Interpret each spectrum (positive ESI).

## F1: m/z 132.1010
86.096 705 C5H12N+ (loss of CH2O2)
111.020 168
121.966 64
132.102 999 C6H14NO2+ precursor
Annotation: Likely Leucine, CC(C)CC(N)C(=O)O or a close isomer (C6H13NO2, [M+H]+). Confidence 0.71. RT 8.0 min.
Ranked candidates for C6H13NO2 [M+H]+: Leucine, CC(C)CC(N)C(=O)O (0.71); Isoleucine, CCC(C)C(N)C(=O)O (0.05); other (0.24)

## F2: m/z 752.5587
146.985 104
184.074 999 C5H15NO4P+
203.177 122 C15H23+
264.263 132
361.275 702 C23H37O3+
362.278 167
549.485 109 C35H65O4+
571.466 96
611.540 155 C41H71O3+
612.537 114
613.552 185 C41H73O3+
615.571 104 C41H75O3+
696.440 119
752.568 320
Annotation: Ion formula probably C43H79NO7P+. Class: Glycerophospholipids. Confidence 0.74. RT 8.0 min.

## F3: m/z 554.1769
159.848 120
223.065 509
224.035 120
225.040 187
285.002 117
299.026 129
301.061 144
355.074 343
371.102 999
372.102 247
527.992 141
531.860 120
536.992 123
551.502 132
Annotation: Likely siloxane background ion. This scan alone may not settle the call. Confidence 0.93. RT 8.0 min.

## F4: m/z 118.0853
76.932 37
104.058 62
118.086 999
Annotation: Composition C5H12NO2+; not identified further. This scan alone may not settle the call. RT 8.1 min.

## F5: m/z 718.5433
138.132 50
169.048 99 C8H9O4+
183.954 73
184.074 683 C5H15NO4P+
239.246 54
275.066 48 C11H16O6P+
282.273 90
326.827 64
502.496 55 C34H64NO+
577.523 999
578.525 429
579.534 50 C37H71O4+
716.546 55
718.534 254 C39H77NO8P+ precursor
Annotation: Composition C39H77NO8P+; not identified further. Class: Glycerophospholipids. Confidence 1.00. RT 8.1 min.

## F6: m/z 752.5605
146.984 208 C4H4O4P+
184.073 999 C5H15NO4P+
361.277 436
362.273 166
392.297 140
510.311 92
549.493 103
571.481 136 C34H68O4P+
572.480 107
592.580 107 C42H74N+
611.546 162
613.553 123 C41H73O3+
750.552 116
752.557 453
Annotation: Ion formula probably C43H79NO7P+. Confidence 0.87. RT 8.1 min.

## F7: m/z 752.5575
93.066 148
97.070 97
133.100 108 C10H13+
135.116 150 C10H15+
146.983 143 C4H4O4P+
184.074 999 C5H15NO4P+
361.277 457
362.282 224
385.271 92
392.289 272 C20H43NO4P+
611.546 221
613.551 166 C41H73O3+
695.463 127
752.560 461 C43H79NO7P+ precursor
Annotation: Ion formula probably C43H79NO7P+. Confidence 0.81. RT 8.2 min.

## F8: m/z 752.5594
184.015 88 C7H7NO3P+
184.075 999 C12H10NO+
294.315 107 C20H40N+
358.315 98
361.279 491
364.270 119
392.295 230
484.279 168 C25H43NO6P+
571.477 137
611.548 196
613.552 242 C41H73O3+
614.561 123
615.564 114
752.558 442 C43H79NO7P+ precursor
Annotation: Ion formula probably C43H79NO7P+. Class: Glycerophospholipids. Confidence 0.74. RT 8.2 min.

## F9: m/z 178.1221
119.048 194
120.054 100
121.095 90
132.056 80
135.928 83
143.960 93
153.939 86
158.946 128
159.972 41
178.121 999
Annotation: Ion formula probably C11H16NO+. RT 8.2 min.

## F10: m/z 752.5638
79.053 223 C6H7+
89.051 127
146.981 296
184.074 999
264.263 142
307.298 160 C21H39O+
361.275 441 C23H37O3+
392.292 250
580.225 127
611.535 181 C41H71O3+
613.548 145
614.555 154
694.523 130
696.463 199
Annotation: Tentatively the lipid PE O-38:5 (C43H78NO7P, [M+H]+). This scan alone may not settle the call. Confidence 0.54. RT 8.2 min.

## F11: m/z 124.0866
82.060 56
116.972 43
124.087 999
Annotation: Ion formula probably C6H10N3+. This scan alone may not settle the call. RT 8.3 min.

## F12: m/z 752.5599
85.099 201
119.085 193 C9H11+
137.130 213
184.070 999
186.079 269
307.297 205 C21H39O+
361.275 947
389.315 229 C22H46O3P+
392.295 261 C27H38NO+
573.480 185
612.529 177
613.556 269 C41H73O3+
695.447 345
752.558 730 C43H79NO7P+ precursor
Annotation: Ion formula probably C43H79NO7P+. Confidence 0.64. RT 8.4 min.

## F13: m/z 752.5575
86.097 290 C5H12N+
119.088 187
135.118 159 C10H15+
146.981 207
184.072 999 C5H15NO4P+
279.270 219 C19H35O+
294.309 163
361.232 167
361.276 326
392.290 247 C20H43NO4P+
393.303 243
613.551 175
695.449 179
752.556 728 C43H79NO7P+ precursor
Annotation: Ion formula probably C43H79NO7P+. Confidence 0.74. RT 8.4 min.

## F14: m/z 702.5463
86.096 65 C5H12N+
184.072 999 C5H15NO4P+
185.073 90
265.249 67
266.279 72
313.278 260
339.290 174 C21H39O3+
364.245 76
390.275 106 C20H41NO4P+
468.334 63
520.540 69 C35H70NO+
561.523 185 C37H69O3+
562.535 116 C33H73NO3P+
702.544 267 C39H77NO7P+ precursor
Annotation: Ion formula probably C39H77NO7P+. This scan alone may not settle the call. Confidence 0.78. RT 8.4 min.

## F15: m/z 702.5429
135.115 116
168.057 54
184.074 999
185.075 95
305.292 58
313.277 154
314.290 60
339.286 254 C21H39O3+
436.280 52 C21H43NO6P+
464.315 76 C23H47NO6P+
478.213 57
561.515 99
698.997 100
702.548 177 C39H77NO7P+ precursor
Annotation: Ion formula probably C39H77NO7P+. Confidence 0.80. RT 8.4 min.

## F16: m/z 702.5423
98.103 52
184.073 999 C5H15NO4P+
239.231 67
282.281 70 C18H36NO+
313.278 231
314.278 89
339.290 210 C21H39O3+
340.289 81
364.259 135 C18H39NO4P+
390.287 56
540.327 53
561.530 203
562.524 59
702.547 339 C39H77NO7P+ precursor
Annotation: Ion formula probably C39H77NO7P+. Class: Glycerophospholipids. Confidence 0.74. RT 8.5 min.

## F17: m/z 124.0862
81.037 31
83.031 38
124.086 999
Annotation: Ion formula probably C6H10N3+. This scan alone may not settle the call. RT 8.8 min.

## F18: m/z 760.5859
125.001 39
146.981 27
184.073 999 C5H15NO4P+
185.075 47
573.486 24
575.501 23
577.523 95
578.519 22
756.560 40
757.550 89
758.569 373
760.584 420 C42H83NO8P+ precursor
Annotation: Likely formula C42H82NO8P ([M+H]+, ion C42H83NO8P+). Confidence 0.93. RT 9.0 min.

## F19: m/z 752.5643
146.981 134
184.073 999 C5H15NO4P+
361.274 529 C23H37O3+
392.293 174
551.502 193 C35H67O4+
611.533 165
613.552 344 C41H73O3+
615.561 137
694.506 221
695.494 140 C40H72O7P+ (loss of C3H7N)
697.478 380
749.547 143
749.589 151
752.564 543 C43H79NO7P+ precursor
Annotation: Ion formula probably C43H79NO7P+. RT 9.0 min.

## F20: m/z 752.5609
125.000 152 C2H6O4P+
146.981 149
164.994 289 C4H6O5P+
184.075 999 C12H10NO+
361.272 698 C23H37O3+
389.306 140 C25H41O3+
392.278 220 C23H38NO4+
551.503 295 C35H67O4+
571.523 158
573.492 313
613.545 258
697.475 248
749.559 146
752.564 487 C43H79NO7P+ precursor
Annotation: Ion formula probably C43H79NO7P+. Confidence 0.57. RT 9.0 min.

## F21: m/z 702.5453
97.103 173
125.002 168
184.074 663
266.283 116 C18H36N+
311.262 111
313.273 710 C19H37O3+
339.286 521 C21H39O3+
340.295 263
364.259 387 C18H39NO4P+
390.273 263
391.284 212
561.520 385 C37H69O3+
562.538 271
702.544 999 C39H77NO7P+ precursor
Annotation: Ion formula probably C39H77NO7P+. Confidence 0.88. RT 9.0 min.

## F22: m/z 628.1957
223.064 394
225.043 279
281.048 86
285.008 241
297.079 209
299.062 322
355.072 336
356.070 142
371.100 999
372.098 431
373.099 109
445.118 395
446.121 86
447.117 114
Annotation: Likely siloxane background ion. Confidence 0.95. RT 9.3 min.

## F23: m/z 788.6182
125.000 110 C2H6O4P+
146.984 34
184.073 999 C5H15NO4P+
185.077 87
524.376 33
601.518 40
603.491 32
603.530 86 C39H71O4+
605.537 56
606.551 37
784.587 120
785.588 139
786.607 259
788.618 161 C44H87NO8P+ precursor
Annotation: Likely formula C44H86NO8P ([M+H]+, ion C44H87NO8P+). Class: Glycerophospholipids. Confidence 0.91. RT 9.6 min.

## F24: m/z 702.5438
139.112 62 C9H15O+
155.195 61
184.074 999
279.274 84
311.263 87
313.270 427
314.278 99
339.289 376 C21H39O3+
341.294 69
364.261 66
391.280 64
561.531 125
562.523 120
702.539 513 C39H77NO7P+ precursor
Annotation: Ion formula probably C39H77NO7P+. Confidence 0.88. RT 9.6 min.

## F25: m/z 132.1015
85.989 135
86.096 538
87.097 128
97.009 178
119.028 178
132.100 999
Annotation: Likely formula C6H13NO2 ([M+H]+, ion C6H14NO2+). RT 9.6 min.

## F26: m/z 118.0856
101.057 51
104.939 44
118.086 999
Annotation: Ion formula probably C5H12NO2+. This scan alone may not settle the call. RT 9.7 min.

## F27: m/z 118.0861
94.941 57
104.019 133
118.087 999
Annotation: Ion formula probably C5H12NO2+. RT 9.7 min.

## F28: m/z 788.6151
146.980 43
184.072 999 C5H15NO4P+
185.070 36
478.335 26
504.342 40 C26H51NO6P+
601.510 30
603.531 48 C39H71O4+
605.546 66 C39H73O4+
606.547 30
725.507 41
784.575 106
785.586 56
786.599 217
788.612 145 C44H87NO8P+ precursor
Annotation: Likely formula C44H86NO8P ([M+H]+, ion C44H87NO8P+). Class: Glycerophospholipids. Confidence 0.91. RT 9.8 min.

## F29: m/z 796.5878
98.961 72
125.003 114
184.071 359 C5H15NO4P+
358.314 155
504.361 84 C30H51NO3P+
653.559 104 C40H78O4P+
654.557 102 C39H77NO4P+
655.569 999 C43H75O4+
656.572 369
657.552 126
734.576 78
793.490 94
794.593 116
796.586 377 C45H83NO8P+ precursor
Annotation: Ion formula probably C45H83NO8P+. Confidence 0.82. RT 9.9 min.

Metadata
MS platform: maXis
This injection: run type: blank
Study: CalTech murine model autism study
